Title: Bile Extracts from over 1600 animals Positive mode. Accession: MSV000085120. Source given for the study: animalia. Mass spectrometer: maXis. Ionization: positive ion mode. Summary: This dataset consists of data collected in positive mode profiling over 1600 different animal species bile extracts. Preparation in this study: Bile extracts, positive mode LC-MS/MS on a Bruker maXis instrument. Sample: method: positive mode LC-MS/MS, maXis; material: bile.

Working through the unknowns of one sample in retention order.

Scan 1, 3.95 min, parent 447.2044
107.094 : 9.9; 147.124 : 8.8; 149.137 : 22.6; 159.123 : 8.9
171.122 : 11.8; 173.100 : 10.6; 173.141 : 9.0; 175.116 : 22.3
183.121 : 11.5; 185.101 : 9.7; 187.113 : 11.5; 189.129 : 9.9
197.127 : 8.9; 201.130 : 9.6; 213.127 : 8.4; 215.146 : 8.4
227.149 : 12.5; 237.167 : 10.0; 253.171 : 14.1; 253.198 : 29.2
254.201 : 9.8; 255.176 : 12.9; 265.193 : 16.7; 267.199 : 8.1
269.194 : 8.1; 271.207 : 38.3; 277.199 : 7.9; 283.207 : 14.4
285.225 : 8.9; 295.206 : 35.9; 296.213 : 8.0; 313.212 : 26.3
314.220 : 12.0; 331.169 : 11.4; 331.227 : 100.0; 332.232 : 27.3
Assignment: C21H35O8S+; most likely C21H34O8S as [M+H]+. No structure assigned. Class: Steroids and steroid derivatives. A better scan would help confirm this. Confidence 0.84.
Annotated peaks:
331.227 = C18H35O3S+
331.169 = C20H27O2S+
285.225 = C17H33OS+
269.194 = C16H29OS+
265.193 = C20H25+
255.176 = C15H27OS+
253.198 = C16H29S+
215.146 = C12H23OS+
213.127 = C15H17O+
201.130 = C11H21OS+
189.129 = C10H21OS+
183.121 = C11H19S+
175.116 = C9H19OS+
173.100 = C9H17OS+
171.122 = C10H19S+

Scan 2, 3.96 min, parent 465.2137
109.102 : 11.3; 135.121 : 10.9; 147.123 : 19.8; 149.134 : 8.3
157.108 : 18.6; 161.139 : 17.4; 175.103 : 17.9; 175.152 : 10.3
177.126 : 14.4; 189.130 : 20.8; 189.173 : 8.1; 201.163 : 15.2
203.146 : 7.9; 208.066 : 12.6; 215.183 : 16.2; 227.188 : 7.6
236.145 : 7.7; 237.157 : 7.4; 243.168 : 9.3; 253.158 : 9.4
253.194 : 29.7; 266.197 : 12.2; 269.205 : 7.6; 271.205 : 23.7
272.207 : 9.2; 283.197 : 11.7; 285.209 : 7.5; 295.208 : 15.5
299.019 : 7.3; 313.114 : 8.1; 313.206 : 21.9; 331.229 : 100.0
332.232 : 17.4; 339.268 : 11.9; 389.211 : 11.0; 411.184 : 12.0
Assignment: Ion formula probably C21H37O9S+. This ion alone may not settle the call. Confidence 0.69.
Annotated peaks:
411.184 = C21H31O6S+
331.229 = C18H35O3S+
295.208 = C18H31OS+
271.205 = C19H27O+
253.194 = C19H25+
253.158 = C18H21O+
215.183 = C13H27S+
203.146 = C11H23OS+
201.163 = C15H21+
189.130 = C10H21OS+
177.126 = C12H17O+
175.152 = C10H23S+
109.102 = C8H13+

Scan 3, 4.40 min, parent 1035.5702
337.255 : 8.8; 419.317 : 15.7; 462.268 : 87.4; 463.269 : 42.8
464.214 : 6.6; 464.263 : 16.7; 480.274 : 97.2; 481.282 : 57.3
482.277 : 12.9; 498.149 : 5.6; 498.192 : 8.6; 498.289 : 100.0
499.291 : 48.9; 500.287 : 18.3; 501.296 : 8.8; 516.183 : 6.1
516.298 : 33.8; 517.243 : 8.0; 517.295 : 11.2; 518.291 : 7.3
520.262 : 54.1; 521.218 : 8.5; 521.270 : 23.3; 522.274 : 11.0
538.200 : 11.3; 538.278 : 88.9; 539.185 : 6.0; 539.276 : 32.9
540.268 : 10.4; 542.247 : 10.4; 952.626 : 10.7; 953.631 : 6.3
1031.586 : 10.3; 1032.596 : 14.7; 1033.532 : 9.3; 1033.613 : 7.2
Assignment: Ion formula probably C52H88N2NaO13S2+. This ion alone may not settle the call. Confidence 0.76.

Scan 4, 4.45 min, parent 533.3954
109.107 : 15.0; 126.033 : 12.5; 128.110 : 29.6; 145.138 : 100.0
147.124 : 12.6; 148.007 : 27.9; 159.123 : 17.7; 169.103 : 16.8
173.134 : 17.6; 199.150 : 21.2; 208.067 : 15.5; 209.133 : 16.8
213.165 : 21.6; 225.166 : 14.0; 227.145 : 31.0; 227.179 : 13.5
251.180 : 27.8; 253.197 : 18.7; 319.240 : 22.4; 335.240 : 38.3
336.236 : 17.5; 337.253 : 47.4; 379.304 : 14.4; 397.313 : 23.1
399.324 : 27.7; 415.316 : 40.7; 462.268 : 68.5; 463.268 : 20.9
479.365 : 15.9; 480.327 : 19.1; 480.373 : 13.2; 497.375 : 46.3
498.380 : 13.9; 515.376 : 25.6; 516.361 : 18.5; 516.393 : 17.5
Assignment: Precursor loses 2 H2O to 497.375, 3 H2O to 479.365. Fragments with one fitting formula: 159.123 C6H15N4O+, 147.124 C5H15N4O+.

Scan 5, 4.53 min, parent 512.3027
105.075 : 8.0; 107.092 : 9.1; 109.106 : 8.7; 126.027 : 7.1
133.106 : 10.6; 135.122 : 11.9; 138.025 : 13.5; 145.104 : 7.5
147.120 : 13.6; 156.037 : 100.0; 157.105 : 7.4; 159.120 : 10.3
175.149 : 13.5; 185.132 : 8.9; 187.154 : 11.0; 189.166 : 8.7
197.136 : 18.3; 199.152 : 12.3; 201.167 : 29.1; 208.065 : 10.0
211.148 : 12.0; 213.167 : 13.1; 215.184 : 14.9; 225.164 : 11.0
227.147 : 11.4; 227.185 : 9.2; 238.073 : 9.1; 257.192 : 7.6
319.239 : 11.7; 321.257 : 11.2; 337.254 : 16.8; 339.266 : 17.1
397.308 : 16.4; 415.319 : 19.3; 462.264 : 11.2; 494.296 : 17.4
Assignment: Ion formula C27H46NO6S+; adduct and structure open. Class: Steroids and steroid derivatives. Confidence 0.93.
Annotated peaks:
494.296 = C27H44NO5S+
462.264 = C26H40NO4S+
415.319 = C27H43O3+
339.266 = C24H35O+
319.239 = C24H31+
227.147 = C13H23OS+
225.164 = C17H21+
215.184 = C13H27S+
213.167 = C13H25S+
211.148 = C16H19+
208.065 = C7H14NO4S+
201.167 = C12H25S+
199.152 = C12H23S+
197.136 = C12H21S+
189.166 = C11H25S+
185.132 = C14H17+
159.120 = C9H19S+
157.105 = C9H17S+
147.120 = C8H19S+
145.104 = C8H17S+
105.075 = C5H13S+

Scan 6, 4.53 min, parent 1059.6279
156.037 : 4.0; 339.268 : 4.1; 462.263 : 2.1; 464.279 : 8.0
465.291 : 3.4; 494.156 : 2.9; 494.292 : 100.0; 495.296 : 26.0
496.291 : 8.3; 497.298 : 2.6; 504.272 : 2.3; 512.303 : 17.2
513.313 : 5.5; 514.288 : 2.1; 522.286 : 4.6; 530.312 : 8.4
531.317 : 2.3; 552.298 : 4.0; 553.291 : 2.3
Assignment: Ion formula probably C54H95N2O14S2+. Class: Steroids and steroid derivatives. Confidence 0.75.
Annotated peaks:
339.268 = C24H35O+
Candidates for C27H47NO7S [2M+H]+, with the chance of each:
CC(CCC(=O)NC(CO)CS(=O)(=O)O)C1CCC2C3CCC4CC(O)CCC4(C)C3CC(O)C12C (0.11)
CC(CCC(=O)NC(CO)CS(=O)(=O)O)C1CCC2C3C(O)CC4CC(O)CCC4(C)C3CCC12C (in silico) (0.10)
CC(CCC(=O)N(C)CCS(=O)(=O)O)C1CCC2C3C(O)C(O)C4CC(O)CCC4(C)C3CCC12C (0.06)
CC(CCC(=O)NCC(O)CS(=O)(=O)O)C1CCC2C3C(O)CC4CC(O)CCC4(C)C3CCC12C (in silico) (0.04)
not listed (0.69)

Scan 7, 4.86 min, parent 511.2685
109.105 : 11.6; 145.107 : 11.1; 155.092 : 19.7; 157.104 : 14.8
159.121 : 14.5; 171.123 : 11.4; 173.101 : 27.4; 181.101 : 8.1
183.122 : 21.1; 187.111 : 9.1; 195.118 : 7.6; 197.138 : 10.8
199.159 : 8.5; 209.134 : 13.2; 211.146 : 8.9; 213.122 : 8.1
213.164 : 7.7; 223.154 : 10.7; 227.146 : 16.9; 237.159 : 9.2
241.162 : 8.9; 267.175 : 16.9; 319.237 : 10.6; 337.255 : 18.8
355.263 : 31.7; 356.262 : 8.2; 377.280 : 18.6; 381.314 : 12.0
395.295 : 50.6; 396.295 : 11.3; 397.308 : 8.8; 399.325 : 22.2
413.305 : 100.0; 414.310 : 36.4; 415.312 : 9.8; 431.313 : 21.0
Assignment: Ion formula probably C27H43O7S+. Class: Steroids and steroid derivatives. Confidence 0.54.
Annotated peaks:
431.313 = C27H43O4+
413.305 = C27H41O3+
395.295 = C24H43O2S+
241.162 = C14H25OS+
227.146 = C13H23OS+
223.154 = C10H23O5+
213.164 = C16H21+
211.146 = C16H19+
195.118 = C15H15+
187.111 = C13H15O+
183.122 = C11H19S+
181.101 = C14H13+
159.121 = C9H19S+
157.104 = C9H17S+

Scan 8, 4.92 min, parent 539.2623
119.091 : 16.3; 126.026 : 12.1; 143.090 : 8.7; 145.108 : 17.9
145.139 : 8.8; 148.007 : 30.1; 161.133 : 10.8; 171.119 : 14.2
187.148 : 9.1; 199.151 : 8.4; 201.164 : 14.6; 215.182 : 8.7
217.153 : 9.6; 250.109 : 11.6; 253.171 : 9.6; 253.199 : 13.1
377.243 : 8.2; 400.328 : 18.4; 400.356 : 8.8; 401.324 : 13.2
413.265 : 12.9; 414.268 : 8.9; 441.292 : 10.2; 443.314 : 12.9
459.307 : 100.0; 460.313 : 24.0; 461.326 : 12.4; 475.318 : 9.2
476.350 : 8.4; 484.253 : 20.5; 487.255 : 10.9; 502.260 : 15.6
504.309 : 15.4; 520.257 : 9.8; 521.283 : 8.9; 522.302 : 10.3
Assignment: C26H44NaO8S+; most likely C26H44O8S as [M+Na]+. No structure assigned. Class: Steroids and steroid derivatives. A better scan would help confirm this. Confidence 0.92.
Annotated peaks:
459.307 = C26H44NaO5+
443.314 = C26H44NaO4+
253.199 = C16H29S+
215.182 = C13H27S+
201.164 = C15H21+
199.151 = C12H23S+
187.148 = C14H19+
171.119 = C10H19S+
161.133 = C12H17+
